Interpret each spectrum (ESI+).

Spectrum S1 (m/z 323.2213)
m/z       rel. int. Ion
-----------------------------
275.200   100       C18H27O2+ (loss of CH4O2)
179.143   47        C12H19O+
293.211   45        C18H29O3+ (loss of CH2O)
81.070    37        C6H9+
147.117   36        C11H15+
62.060    35
127.112   28        C8H15O+
57.070    28        C4H9+
123.117   27        C9H15+
149.096   26        C10H13O+
183.138   26        C11H19O2+
307.227   23
95.085    17        C7H11+
165.127   16        C11H17O+
67.054    16        C5H7+
105.070   15        C8H9+
121.101   14
99.080    12        C6H11O+
Interpretation: Ion formula probably C19H31O4+. RT 363 s.

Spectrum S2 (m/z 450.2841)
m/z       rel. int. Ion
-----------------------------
120.044   100       C7H6NO+
138.055   86        C7H8NO2+
173.117   25        C9H17O3+
109.101   18        C8H13+
67.054    10        C5H7+
155.106   9         C9H15O2+
292.154   7         C16H22NO4+
259.152   7
253.195   6         C19H25+
81.070    6         C6H9+
277.216   6         C18H29O2+
121.048   5
85.065    5         C5H9O+
113.059   4         C6H9O2+
256.133   4
139.058   4
258.149   4
95.085    4
Interpretation: Ion C25H40NO6+, likely [M+H]+ of C25H39NO6; structure open. RT 364 s.

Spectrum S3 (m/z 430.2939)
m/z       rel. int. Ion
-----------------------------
214.107   100       C10H16NO4+
412.286   80
170.117   30        C9H16NO2+ (piece *c1c(O)c(C(C)CC)n(C)c1O)
182.117   26        C10H16NO2+
269.189   22        C19H25O+
394.275   18
413.289   16
430.299   15        C26H40NO4+ precursor
411.288   13
161.132   12        C12H17+
358.237   11        C22H32NO3+ (piece *C1C=CC2CC(C)CC(C)C2C1C(=O)c1c(O)c(C(C)CC)n(C)c1O)
340.226   10        C22H30NO2+ (loss of C4H10O2)
85.065    10        C5H9O+
113.060   9         C6H9O2+
119.085   8         C9H11+
163.148   7         C12H19+
225.163   7         C17H21+
95.085    7         C7H11+
Interpretation: Likely CCC(C)c1c(O)c(C(=O)C2C3C(C)CC(C)CC3C=CC2C2(C)OC2C)c(O)n1C (C26H39NO4, [M+H]+). RT 366 s.
Structure candidates for C26H39NO4 [M+H]+, most likely first: CCC(C)c1c(O)c(C(=O)C2C3C(C)CC(C)CC3C=CC2C2(C)OC2C)c(O)n1C, p=72%; C=C(C(C)O)C1C=CC2CC(C)CC(C)C2C1C(O)=C1C(=O)C(C(C)CC)N(C)C1=O, p=8%; CC1=CC2CC(C)CC(C)C2C(C(=O)C2=C(O)C(C(C)C)N(C)C2=O)C1C1(C)OC1C, p=3%; something else, p=17%

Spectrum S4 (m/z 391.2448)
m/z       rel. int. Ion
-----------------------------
391.245   100       C21H36NaO5+ precursor
149.023   19        C8H5O3+
71.085    3         C5H11+
167.034   2         C8H7O4+
57.070    2         C4H9+
341.208   1
69.070    1         C5H9+
81.070    1         C6H9+
131.085   1         C10H11+
317.208   1         C18H30NaO3+ (loss of C3H6O2)
150.026   1
95.085    1
277.215   1
132.065   1
351.195   1
374.172   1
359.217   1
93.070    1
Interpretation: Ion C21H36NaO5+, likely [M+Na]+ of C21H36O5; structure open. This scan alone may not settle the call. RT 371 s.

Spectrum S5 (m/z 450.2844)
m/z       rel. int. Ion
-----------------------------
262.180   100       C16H24NO2+
244.169   81        C16H22NO+
263.183   10
245.172   8
146.060   5         C9H8NO+
60.045    3
120.044   3
138.055   2
160.076   2
81.070    2
164.070   2
67.054    1
173.117   1
280.263   1
109.101   1
298.273   1
139.111   1
134.060   1
Interpretation: Ion formula probably C25H40NO6+. This scan alone may not settle the call. RT 383 s.

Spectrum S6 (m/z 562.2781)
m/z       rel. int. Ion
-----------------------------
392.185   100       C24H26NO4+
95.085    50        C7H11+
374.174   49        C24H24NO3+
280.096   30        C17H14NO3+
113.096   20        C7H13O+
105.033   19        C7H5O+
356.164   18        C24H22NO2+
262.086   17        C17H12NO2+
562.274   15        C33H40NO7+ precursor
393.188   14
309.206   8         C18H29O4+
544.266   8
312.159   8         C19H22NO3+
375.177   7
254.081   7         C15H12NO3+
270.148   6         C17H20NO2+
244.075   6         C17H10NO+
432.179   6         C26H26NO5+
Interpretation: Ion formula probably C33H40NO7+. This ion alone may not settle the call. RT 386 s.

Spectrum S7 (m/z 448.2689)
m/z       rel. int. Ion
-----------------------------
392.065   100
284.127   60
120.044   51        C7H6NO+
139.111   37        C9H15O+
173.117   32        C9H17O3+
146.060   30        C9H8NO+
244.132   29        C15H18NO2+
293.210   28        C18H29O3+
336.003   28
138.055   26        C7H8NO2+
246.148   26        C15H20NO2+
302.138   24        C17H20NO4+
109.101   24        C8H13+
248.128   19        C14H18NO3+
262.143   19        C15H20NO3+
211.132   18        C12H19O3+
67.054    18        C5H7+
393.068   17
Interpretation: Ion formula probably C25H38NO6+. This scan alone may not settle the call. RT 387 s.

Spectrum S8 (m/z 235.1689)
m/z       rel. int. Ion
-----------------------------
235.169   100       C15H23O2+ precursor
179.106   20        C11H15O2+ (piece *c1cc(C=O)cc(C(C)(C)C)c1O)
57.070    12        C4H9+ (piece *C(C)(C)C)
217.085   2
191.070   1
180.110   1
123.044   1
189.090   1
175.075   1
Interpretation: Likely 3,5-Ditert-butyl-4-hydroxybenzaldehyde, CC(C)(C)c1cc(C=O)cc(C(C)(C)C)c1O (C15H22O2, [M+H]+). RT 389 s.
Structure candidates for C15H22O2 [M+H]+, most likely first: 3,5-Ditert-butyl-4-hydroxybenzaldehyde, CC(C)(C)c1cc(C=O)cc(C(C)(C)C)c1O, p=88%; 3,5-Di-tert-butylsalicylaldehyde, CC(C)(C)c1cc(C=O)c(O)c(C(C)(C)C)c1, p=6%; something else, p=6%

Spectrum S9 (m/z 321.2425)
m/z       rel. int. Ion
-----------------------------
321.241   100       C20H33O3+ precursor
179.143   49        C12H19O+
265.179   16        C16H25O3+ (loss of C4H8)
123.080   16        C8H11O+
81.070    8         C6H9+
95.085    8         C7H11+
137.060   7         C8H9O2+
303.231   7         C20H31O2+ (loss of H2O)
67.054    6         C5H7+
109.065   5         C7H9O+
165.127   4         C11H17O+
121.101   4
107.085   4         C8H11+
69.070    4         C5H9+
93.070    4         C7H9+
109.101   4         C8H13+
180.146   4
119.085   3         C9H11+
Interpretation: A weak lead: FA 20:4;O, C20H32O3, [M+H]+. RT 396 s.

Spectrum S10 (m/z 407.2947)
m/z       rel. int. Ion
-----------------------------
407.294   100       C28H39O2+ precursor
69.070    62        C5H9+
379.299   49        C27H39O+ (loss of CO)
154.050   27
83.085    26        C6H11+
243.138   22        C16H19O2+
253.158   20        C18H21O+
95.085    20        C7H11+
121.101   19
210.112   19
105.033   18        C7H5O+
81.070    18        C6H9+
337.216   16        C23H29O2+ (loss of C5H10)
229.122   16        C15H17O2+
389.283   15        C28H37O+ (loss of H2O)
71.085    15        C5H11+
281.153   15        C19H21O2+
57.070    15        C4H9+
Interpretation: Ion formula probably C28H39O2+. This ion alone may not settle the call. RT 397 s.

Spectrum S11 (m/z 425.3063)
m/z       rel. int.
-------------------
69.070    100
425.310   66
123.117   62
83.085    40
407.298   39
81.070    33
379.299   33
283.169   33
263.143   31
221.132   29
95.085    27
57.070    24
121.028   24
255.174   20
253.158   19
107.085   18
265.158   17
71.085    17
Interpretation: Fragments with one fitting formula: 123.117 C9H15+, 107.085 C8H11+, 95.085 C7H11+, 83.085 C6H11+, 81.070 C6H9+, 71.085 C5H11+, 69.070 C5H9+, 57.070 C4H9+. RT 397 s.

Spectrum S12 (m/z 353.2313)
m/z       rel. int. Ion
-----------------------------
137.060   100       C8H9O2+
293.211   87        C18H29O3+ (loss of C2H4O2)
109.065   64        C7H9O+
165.127   56        C11H17O+
275.200   25        C18H27O2+ (loss of C2H6O3)
81.070    21        C6H9+
95.049    17        C6H7O+
81.033    15        C5H5O+
83.085    14        C6H11+
95.085    11        C7H11+
107.085   10        C8H11+
269.190   10        C19H25O+ (loss of CH8O4)
79.054    9         C6H7+
294.214   9
93.070    9         C7H9+
147.116   9         C11H15+
67.054    8         C5H7+
105.070   7         C8H9+
Interpretation: Ion C20H33O5+, likely [M+H]+ of C20H32O5; structure open. RT 404 s.

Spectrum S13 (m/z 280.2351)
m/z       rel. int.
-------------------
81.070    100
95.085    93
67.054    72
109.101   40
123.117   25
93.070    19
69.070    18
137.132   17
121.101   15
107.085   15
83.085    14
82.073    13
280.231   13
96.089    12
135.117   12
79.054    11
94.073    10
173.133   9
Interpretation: Fragments with one fitting formula: 83.085 C6H11+, 79.054 C6H7+, 69.070 C5H9+, 67.054 C5H7+. RT 412 s.

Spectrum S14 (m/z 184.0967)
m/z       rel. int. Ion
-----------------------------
184.096   100       C9H14NO3+ precursor
139.075   37        C8H11O2+ (loss of CH3NO)
125.060   28        C7H9O2+ (loss of C2H5NO)
167.070   22        C9H11O3+ (loss of NH3)
71.013    19        C3H3O2+
166.086   10        C9H12NO2+ (loss of H2O)
81.070    8         C6H9+
113.060   7         C6H9O2+ (loss of C3H5NO)
157.086   6         C8H13O3+ (loss of HCN)
142.050   5         C6H8NO3+ (loss of C3H6)
97.065    5         C6H9O+ (loss of C3H5NO2)
95.085    5         C7H11+ (loss of C2H3NO3)
142.086   5         C7H12NO2+ (loss of C2H2O)
57.070    4         C4H9+
99.044    4         C5H7O2+ (loss of C4H7NO)
121.101   4
55.054    4         C4H7+
121.065   4         C8H9O+ (loss of CH5NO2)
Interpretation: Ion C9H14NO3+, likely [M+H]+ of C9H13NO3; structure open. This scan alone may not settle the call. RT 425 s.
Structure candidates for C9H13NO3 [M+H]+, most likely first: 3-Aipta, CC(=O)C1=C(O)C(C(C)C)NC1=O, p=16%; something else, p=84%

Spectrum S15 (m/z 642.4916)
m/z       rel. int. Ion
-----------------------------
277.216   100       C18H29O2+
331.187   44
295.226   42        C18H31O3+
333.203   32
81.070    31        C6H9+
109.101   27        C8H13+
67.054    25        C5H7+
189.112   24        C9H17O4+
95.085    23        C7H11+
173.117   22        C9H17O3+
93.070    20        C7H9+
125.096   20        C8H13O+
151.112   18        C10H15O+
329.172   18
107.085   18        C8H11+
121.101   17
625.404   16
97.101    16        C7H13+
Interpretation: Ion formula probably C36H68NO8+. This scan alone may not settle the call. RT 426 s.

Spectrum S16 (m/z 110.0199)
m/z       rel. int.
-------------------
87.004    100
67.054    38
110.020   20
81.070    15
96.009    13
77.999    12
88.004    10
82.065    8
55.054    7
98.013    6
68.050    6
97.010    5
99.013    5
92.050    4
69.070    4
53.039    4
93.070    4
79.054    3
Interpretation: Reads as magnesium adduct ion (MgC2H4N3O+). This scan alone may not settle the call. RT 431 s.

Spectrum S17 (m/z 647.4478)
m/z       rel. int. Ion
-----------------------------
335.218   100       C18H32NaO4+
647.447   91        C36H64NaO8+ precursor
62.060    12
336.222   10
324.289   7
333.203   5         C18H30NaO4+
334.206   5
195.099   3
317.208   3
315.192   2
316.196   2
629.436   2
353.230   2
351.213   2
507.328   1
Interpretation: Ion formula probably C36H64NaO8+. RT 431 s.

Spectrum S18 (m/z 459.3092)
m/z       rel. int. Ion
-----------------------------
69.070    100       C5H9+
125.132   52        C9H17+
83.085    43        C6H11+
179.106   40        C11H15O2+
89.060    31
57.070    28        C4H9+
459.310   28        C28H43O5+ precursor
315.180   27
121.065   22        C8H9O+
133.086   20
161.096   19        C11H13O+
71.085    18        C5H11+
441.303   17
165.091   17        C10H13O2+
111.080   16        C7H11O+
81.070    14        C6H9+
95.085    12        C7H11+
107.085   12        C8H11+
Interpretation: Ion C28H43O5+, likely [M+H]+ of C28H42O5; structure open. This scan alone may not settle the call. RT 432 s.

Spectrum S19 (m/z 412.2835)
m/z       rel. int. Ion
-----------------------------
214.107   100
182.117   68        C10H16NO2+
412.284   57        C26H38NO3+ precursor
394.274   26        C26H36NO2+ (loss of H2O)
170.117   17        C9H16NO2+
69.070    16        C5H9+
213.163   15        C16H21+
225.163   11        C17H21+
109.101   10        C8H13+
95.085    10        C7H11+
196.096   10        C10H14NO3+
81.070    10        C6H9+
231.174   9         C16H23O+
143.085   9         C11H11+
312.253   9         C18H34NO3+
107.085   9         C8H11+
217.195   9         C16H25+
384.289   8         C25H38NO2+ (loss of CO)
Interpretation: Ion formula C26H38NO3+; adduct and structure open. RT 437 s.

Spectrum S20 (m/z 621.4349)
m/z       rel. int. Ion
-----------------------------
293.211   100       C18H29O3+
137.060   39        C8H9O2+
294.214   25
165.127   16        C11H17O+
109.065   15        C7H9O+
585.413   13        C36H57O6+ (loss of 2 H2O)
97.101    12        C7H13+
125.096   11        C8H13O+
81.070    10        C6H9+
275.200   10        C18H27O2+
83.085    9         C6H11+
331.187   9
313.177   8
415.321   7         C27H43O3+
435.289   7
107.085   7         C8H11+
93.070    6         C7H9+
139.075   6         C8H11O2+
Interpretation: Ion formula probably C36H61O8+. This ion alone may not settle the call. RT 441 s.

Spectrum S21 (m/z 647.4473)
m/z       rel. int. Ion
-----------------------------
647.447   100       C36H64NaO8+ precursor
335.218   27        C18H32NaO4+
333.203   5         C18H30NaO4+
334.206   4
336.222   4
195.099   3         C9H16NaO3+
353.229   3         C18H34NaO5+
351.213   3         C18H32NaO5+
317.208   2         C18H30NaO3+
629.440   2
293.211   1         C18H29O3+
337.231   1
319.224   1
475.338   1
315.193   1
137.059   1
193.120   1
Interpretation: Ion formula probably C36H64NaO8+. RT 442 s.

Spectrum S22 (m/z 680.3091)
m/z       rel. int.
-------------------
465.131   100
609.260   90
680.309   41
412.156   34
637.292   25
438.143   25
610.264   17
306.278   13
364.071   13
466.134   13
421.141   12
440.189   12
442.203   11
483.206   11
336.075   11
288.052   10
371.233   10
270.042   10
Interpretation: No annotation. RT 442 s.

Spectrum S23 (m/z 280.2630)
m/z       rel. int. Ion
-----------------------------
263.236   100       C18H31O+ (loss of NH3)
280.263   93        C18H34NO+ precursor
95.085    86        C7H11+
81.070    81        C6H9+
245.226   73        C18H29+ (loss of H2O + NH3)
109.101   59        C8H13+
83.085    54        C6H11+
69.070    51        C5H9+
67.054    39        C5H7+
97.101    39        C7H13+
123.117   34        C9H15+
133.101   25        C10H13+
57.070    23        C4H9+
55.054    22        C4H7+
147.117   22        C11H15+
135.117   22        C10H15+
121.101   22
149.132   21        C11H17+
Interpretation: A weak lead: FA 18:2 amide, C18H33NO, [M+H]+. RT 449 s.

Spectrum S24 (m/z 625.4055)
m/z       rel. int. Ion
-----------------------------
625.405   100       C36H58NaO7+ precursor
315.192   42        C18H28NaO3+
349.198   16        C18H30NaO5+
331.187   16        C18H28NaO4+
607.397   15        C36H56NaO6+ (loss of H2O)
333.203   15        C18H30NaO4+
316.196   6
313.177   4         C18H26NaO3+
332.190   3
608.401   3
607.501   3
81.070    2         C6H9+
95.085    2         C7H11+
347.182   2         C18H28NaO5+
314.180   2
329.171   2         C18H26NaO4+
334.206   2
317.207   2
Interpretation: Ion C36H58NaO7+, likely [M+Na]+ of C36H58O7; structure open. RT 451 s.

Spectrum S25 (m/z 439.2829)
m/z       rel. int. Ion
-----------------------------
393.278   100       C27H37O2+ (loss of CH2O2)
439.282   100       C28H39O4+ precursor
69.070    53        C5H9+
319.194   27
337.204   25
83.085    18        C6H11+
394.280   18
360.220   16
340.320   13
57.070    12        C4H9+
81.070    12        C6H9+
95.085    11        C7H11+
213.127   11        C15H17O+
283.263   8
89.060    8
267.137   8         C18H19O2+
211.111   7         C15H15O+
97.065    7         C6H9O+
Interpretation: Ion formula probably C28H39O4+. This scan alone may not settle the call. RT 452 s.

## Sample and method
Species: Alternaria
Mass spectrometer: Q Exactive
Sample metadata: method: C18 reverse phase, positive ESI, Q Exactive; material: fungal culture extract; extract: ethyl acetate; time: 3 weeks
Dataset: Chemical and Genetic Fungal Diversity
